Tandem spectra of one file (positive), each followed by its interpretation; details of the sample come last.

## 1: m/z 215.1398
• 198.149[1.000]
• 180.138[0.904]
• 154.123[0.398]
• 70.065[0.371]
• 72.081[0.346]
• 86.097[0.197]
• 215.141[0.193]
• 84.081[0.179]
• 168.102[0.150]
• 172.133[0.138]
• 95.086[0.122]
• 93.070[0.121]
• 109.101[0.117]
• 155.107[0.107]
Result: Ion formula C10H19N2O3+; adduct and structure open. This scan alone may not settle the call. Elutes at 2.2 min.
Assigned peaks: 215.141 = C10H19N2O3+ (precursor); 172.133 = C9H18NO2+ (HNCO lost); 168.102 = C9H14NO2+ (CH5NO lost); 155.107 = C9H15O2+ (CH4N2O lost); 154.123 = C9H16NO+ (CH3NO2 lost); 109.101 = C8H13+; 95.086 = C7H11+; 93.070 = C7H9+; 86.097 = C5H12N+; 84.081 = C5H10N+; 72.081 = C4H10N+; 70.065 = C4H8N+

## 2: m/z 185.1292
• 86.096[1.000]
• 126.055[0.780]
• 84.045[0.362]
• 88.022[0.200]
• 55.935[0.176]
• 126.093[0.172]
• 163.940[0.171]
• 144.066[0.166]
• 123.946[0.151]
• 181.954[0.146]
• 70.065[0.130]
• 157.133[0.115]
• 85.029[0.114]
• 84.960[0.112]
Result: Likely formula C9H16N2O2 ([M+H]+, ion C9H17N2O2+). Elutes at 2.2 min.
Assigned peaks: 157.133 = C8H17N2O+ (CO lost); 126.055 = C6H8NO2+ (C3H9N lost); 86.096 = C5H12N+ (C4H5NO2 lost); 85.029 = C4H5O2+; 84.045 = C4H6NO+; 70.065 = C4H8N+

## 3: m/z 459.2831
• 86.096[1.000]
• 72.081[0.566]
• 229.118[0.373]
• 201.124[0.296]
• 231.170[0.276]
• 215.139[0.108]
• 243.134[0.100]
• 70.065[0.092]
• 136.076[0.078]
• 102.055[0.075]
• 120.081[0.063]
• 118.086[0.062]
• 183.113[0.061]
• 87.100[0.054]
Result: Tentative composition C21H39N4O7+. Elutes at 2.3 min.
Assigned peaks: 243.134 = C11H19N2O4+; 231.170 = C11H23N2O3+; 229.118 = C10H17N2O4+; 215.139 = C10H19N2O3+; 201.124 = C9H17N2O3+; 183.113 = C9H15N2O2+; 136.076 = C8H10NO+; 120.081 = C8H10N+; 118.086 = C5H12NO2+; 102.055 = C4H8NO2+; 86.096 = C5H12N+; 72.081 = C4H10N+; 70.065 = C4H8N+

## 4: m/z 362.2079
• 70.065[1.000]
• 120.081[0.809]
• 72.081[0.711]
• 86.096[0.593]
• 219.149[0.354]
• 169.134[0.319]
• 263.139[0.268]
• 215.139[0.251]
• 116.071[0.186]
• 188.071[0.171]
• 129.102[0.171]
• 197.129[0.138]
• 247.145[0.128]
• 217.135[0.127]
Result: Likely formula C19H27N3O4 ([M+H]+, ion C19H28N3O4+). Elutes at 2.3 min.
Possible structures for C19H27N3O4 [M+H]+ (probability): Pro-Phe-Val, CC(C)C(NC(=O)C(Cc1ccccc1)NC(=O)C1CCCN1)C(=O)O, p=0.09; Phe-Pro-Val, CC(C)C(NC(=O)C1CCCN1C(=O)C(N)Cc1ccccc1)C(=O)O, p=0.03; other, p=0.88
Assigned peaks: 263.139 = C14H19N2O3+ (C5H9NO lost); 247.145 = C14H19N2O2+; 219.149 = C13H19N2O+; 215.139 = C10H19N2O3+; 197.129 = C10H17N2O2+; 188.071 = C11H10NO2+; 169.134 = C9H17N2O+; 129.102 = C6H13N2O+; 120.081 = C8H10N+; 116.071 = C5H10NO2+; 86.096 = C5H12N+; 72.081 = C4H10N+; 70.065 = C4H8N+

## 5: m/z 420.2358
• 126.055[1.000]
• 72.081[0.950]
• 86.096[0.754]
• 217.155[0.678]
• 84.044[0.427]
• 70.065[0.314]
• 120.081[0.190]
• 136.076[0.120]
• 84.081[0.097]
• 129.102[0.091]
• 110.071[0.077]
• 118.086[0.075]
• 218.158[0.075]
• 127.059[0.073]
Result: Tentative composition C18H34N3O8+. Elutes at 2.3 min.
Assigned peaks: 217.155 = C10H21N2O3+; 136.076 = C8H10NO+; 129.102 = C6H13N2O+; 126.055 = C6H8NO2+; 120.081 = C8H10N+; 118.086 = C5H12NO2+; 110.071 = C5H8N3+; 86.096 = C5H12N+; 84.081 = C5H10N+; 84.044 = C4H6NO+; 72.081 = C4H10N+; 70.065 = C4H8N+

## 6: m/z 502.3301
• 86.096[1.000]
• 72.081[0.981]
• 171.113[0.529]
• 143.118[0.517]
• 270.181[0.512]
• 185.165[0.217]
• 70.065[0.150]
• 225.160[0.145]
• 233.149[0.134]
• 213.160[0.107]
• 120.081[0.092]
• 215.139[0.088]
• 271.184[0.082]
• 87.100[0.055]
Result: Low-mass fragments fit 120.081 C8H10N+, 86.096 C5H12N+, 72.081 C4H10N+, 70.065 C4H8N+. Commonly read as 86.096 (leucine or isoleucine immonium), though other structures fit. Tentative formulas, best first: C25H48N3O5S+ (score 0.09, explains 95%). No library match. Elutes at 2.3 min.

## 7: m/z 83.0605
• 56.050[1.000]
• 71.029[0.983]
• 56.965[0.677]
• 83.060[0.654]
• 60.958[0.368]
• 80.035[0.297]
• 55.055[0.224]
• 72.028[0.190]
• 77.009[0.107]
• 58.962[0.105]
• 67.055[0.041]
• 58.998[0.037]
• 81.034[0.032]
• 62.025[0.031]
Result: Ion formula C4H7N2+; adduct and structure open. This scan alone may not settle the call. Some main peaks are unassigned, so the spectrum may be mixed. Elutes at 2.3 min.

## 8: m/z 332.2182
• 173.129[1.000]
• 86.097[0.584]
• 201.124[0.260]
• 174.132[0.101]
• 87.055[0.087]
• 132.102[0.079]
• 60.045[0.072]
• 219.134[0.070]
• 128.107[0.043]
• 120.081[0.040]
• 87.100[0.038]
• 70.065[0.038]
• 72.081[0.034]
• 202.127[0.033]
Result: Tentatively Ser-Ile-Leu, CCC(C)C(NC(=O)C(N)CO)C(=O)NC(CC(C)C)C(=O)O or a related isomer (C15H29N3O5, [M+H]+). Elutes at 2.3 min.
Possible structures for C15H29N3O5 [M+H]+ (probability): Ser-Ile-Ile, CCC(C)C(NC(=O)C(NC(=O)C(N)CO)C(C)CC)C(=O)O, p=0.16; Ser-Ile-Leu, CCC(C)C(NC(=O)C(N)CO)C(=O)NC(CC(C)C)C(=O)O, p=0.10; Ser-Leu-Leu, CC(C)CC(NC(=O)C(CC(C)C)NC(=O)C(N)CO)C(=O)O, p=0.04; Ser-Leu-Ile, CCC(C)C(NC(=O)C(CC(C)C)NC(=O)C(N)CO)C(=O)O, p=0.04; other, p=0.66
Assigned peaks: 219.134 = C9H19N2O4+; 201.124 = C9H17N2O3+; 173.129 = C8H17N2O2+; 132.102 = C6H14NO2+; 128.107 = C7H14NO+; 120.081 = C8H10N+; 87.055 = C3H7N2O+; 86.097 = C5H12N+; 60.045 = C2H6NO+

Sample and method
Species: Mus musculus
Acquired on: Q-Exactive
Preparation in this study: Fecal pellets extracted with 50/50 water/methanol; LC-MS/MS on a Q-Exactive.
This injection: dose: 8 weeks; cage: 2; material: feces; genotype: LDLR knockout; extract: 50/50 water/methanol; medium: high-fat diet; treatment: intermittent hypoxia (IHH); setting: In chamber; latitude and longitude as deposited: 32.84 N, 117.26 W; time: collection 13
Title: Mouse Fecal Metabolites
Repository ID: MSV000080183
